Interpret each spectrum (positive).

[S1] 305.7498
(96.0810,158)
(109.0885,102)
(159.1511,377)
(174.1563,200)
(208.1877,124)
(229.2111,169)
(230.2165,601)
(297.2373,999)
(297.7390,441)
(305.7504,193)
Small ions: 96.0810 C6H10N+. No formula scored well. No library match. Elutes at 522 s.

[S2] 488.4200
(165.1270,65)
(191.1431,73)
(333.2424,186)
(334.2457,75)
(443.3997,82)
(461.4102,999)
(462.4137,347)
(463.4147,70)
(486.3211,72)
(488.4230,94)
Neutral losses: HCN to 461.4102. Candidate ion formulas, none certain: C30H54N3O2+ (score 0.45, explains 86%). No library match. Elutes at 527 s.

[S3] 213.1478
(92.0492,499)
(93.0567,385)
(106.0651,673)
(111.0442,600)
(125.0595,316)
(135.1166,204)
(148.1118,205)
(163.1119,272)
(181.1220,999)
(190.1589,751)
Neutral losses: CH4O to 181.1220. Small ions: 148.1118 C10H14N+, 135.1166 C10H15+. No formula scored well. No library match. Elutes at 523 s.

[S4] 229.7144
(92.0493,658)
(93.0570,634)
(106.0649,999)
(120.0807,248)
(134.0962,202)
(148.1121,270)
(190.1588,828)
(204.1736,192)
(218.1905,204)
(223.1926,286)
No formula scored well. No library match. Elutes at 522 s.

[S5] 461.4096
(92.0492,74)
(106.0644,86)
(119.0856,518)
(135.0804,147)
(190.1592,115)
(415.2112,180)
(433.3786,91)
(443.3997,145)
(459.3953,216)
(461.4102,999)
Ion formula probably C29H53N2O2+. Confidence 0.87. Elutes at 517 s.
Peak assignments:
- 461.4102 = C29H53N2O2+ precursor
- 443.3997 = C29H51N2O+
- 433.3786 = C27H49N2O2+
- 135.0804 = C9H11O+
- 119.0856 = C9H11+
- 106.0644 = C7H8N+
- 92.0492 = C6H6N+
Ranked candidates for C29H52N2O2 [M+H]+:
- CC1CN2CCCC3CCCCCCC4CCN5CCCC(CCCCCCC1OC32)C5O4 (0.14)
- not listed (0.86)

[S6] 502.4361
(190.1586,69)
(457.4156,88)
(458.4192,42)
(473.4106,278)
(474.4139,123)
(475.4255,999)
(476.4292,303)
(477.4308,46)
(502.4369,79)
Neutral losses: HCN to 475.4255. Candidate ion formulas, none certain: C31H56N3O2+ (score 0.51, explains 100%). Top candidate: [M+H]+ of C31H55N3O2. Under C31H56N3O2+: assigned ions: 475.4255 C30H55N2O2+, 473.4106 C30H53N2O2+, 457.4156 C30H53N2O+. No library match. Elutes at 531 s.

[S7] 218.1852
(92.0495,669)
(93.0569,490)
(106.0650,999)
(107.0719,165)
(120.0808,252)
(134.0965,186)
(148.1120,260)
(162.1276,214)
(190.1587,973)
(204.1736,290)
No formula scored well. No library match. Elutes at 529 s.

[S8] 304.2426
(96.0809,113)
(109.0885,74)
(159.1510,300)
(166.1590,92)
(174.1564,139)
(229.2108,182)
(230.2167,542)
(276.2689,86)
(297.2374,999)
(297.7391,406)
Neutral losses: C2H5NO2 to 229.2108. Small ions: 96.0809 C6H10N+. No formula scored well. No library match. Elutes at 518 s.

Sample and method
Organism: Xestospongia (sponge)
Setting: Solomon Islands
Method: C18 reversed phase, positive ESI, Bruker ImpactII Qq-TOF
Extract: dichloromethane-methanol (1:1)
Material: frozen sponge tissue
Study: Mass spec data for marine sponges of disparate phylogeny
Keywords: Marine sponge, Natural products
